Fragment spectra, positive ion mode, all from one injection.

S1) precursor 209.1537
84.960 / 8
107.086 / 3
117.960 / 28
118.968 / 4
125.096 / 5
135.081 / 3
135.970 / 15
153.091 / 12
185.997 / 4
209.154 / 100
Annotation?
Ion C13H21O2+, likely [M+H]+ of C13H20O2; structure open. Retention 686 s.

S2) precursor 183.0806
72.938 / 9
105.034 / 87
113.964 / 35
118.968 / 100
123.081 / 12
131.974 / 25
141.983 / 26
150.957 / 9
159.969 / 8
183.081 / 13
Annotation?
Ion formula C13H11O+; adduct and structure open. Some main peaks are unassigned, so the spectrum may be mixed. Retention 686 s.

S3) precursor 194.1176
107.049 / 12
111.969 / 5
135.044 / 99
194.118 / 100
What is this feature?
[M]+ of C11H16NO2; a weak lead is (4-carboxyphenyl)methyl-trimethylazanium, C[N+](C)(C)Cc1ccc(C(=O)O)cc1 or something close to it. (p = 0.52). Retention 687 s.
Chance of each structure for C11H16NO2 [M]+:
0.48 (4-carboxyphenyl)methyl-trimethylazanium, C[N+](C)(C)Cc1ccc(C(=O)O)cc1
0.06 (3-carboxyphenyl)methyl-trimethylazanium, C[N+](C)(C)Cc1cccc(C(=O)O)c1
0.46 none of these
Fragment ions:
107.049 C7H7O+
135.044 C8H7O2+
194.118 C11H16NO2+ precursor

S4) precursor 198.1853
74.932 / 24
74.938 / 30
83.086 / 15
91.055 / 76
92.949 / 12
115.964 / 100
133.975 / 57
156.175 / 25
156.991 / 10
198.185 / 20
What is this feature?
Ion formula C12H24NO+; adduct and structure open. A better scan would help confirm this. Some main peaks are unassigned, so the spectrum may be mixed. Retention 688 s.

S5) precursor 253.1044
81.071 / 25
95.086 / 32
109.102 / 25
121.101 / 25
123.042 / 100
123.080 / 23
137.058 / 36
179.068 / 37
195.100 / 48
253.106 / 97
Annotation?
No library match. No confident formula. Fragments with one fitting formula: 123.080 C8H11O+, 121.101 C9H13+, 109.102 C8H13+, 95.086 C7H11+, 81.071 C6H9+. Retention 689 s.

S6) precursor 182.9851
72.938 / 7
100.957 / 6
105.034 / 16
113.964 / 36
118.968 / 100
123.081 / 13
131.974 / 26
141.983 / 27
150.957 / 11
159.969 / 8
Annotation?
Likely inorganic or metal-containing ion. (p = 0.80). Retention 690 s.

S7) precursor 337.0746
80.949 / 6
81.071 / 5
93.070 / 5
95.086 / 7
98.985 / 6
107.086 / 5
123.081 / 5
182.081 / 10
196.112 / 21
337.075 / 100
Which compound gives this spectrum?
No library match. Formula candidates: C16H15ClFN2O3+ (62% of fragment height). Fragments with one fitting formula: 123.081 C8H11O+, 107.086 C8H11+, 95.086 C7H11+, 93.070 C7H9+. Retention 692 s.

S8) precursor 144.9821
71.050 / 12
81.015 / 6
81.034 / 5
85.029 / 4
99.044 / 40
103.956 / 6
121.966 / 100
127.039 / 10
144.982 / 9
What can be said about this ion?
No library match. No confident formula. Retention 693 s.

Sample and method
Study design: Ocean sediments from the Arctic and the Gulf of Maine were profiled by untargeted metabolomics. The runs are single environmental samples with no treatment groups.
This injection: method: UHPLC Q Exactive Orbitrap; run type: blank
Data set: Ocean Sediments
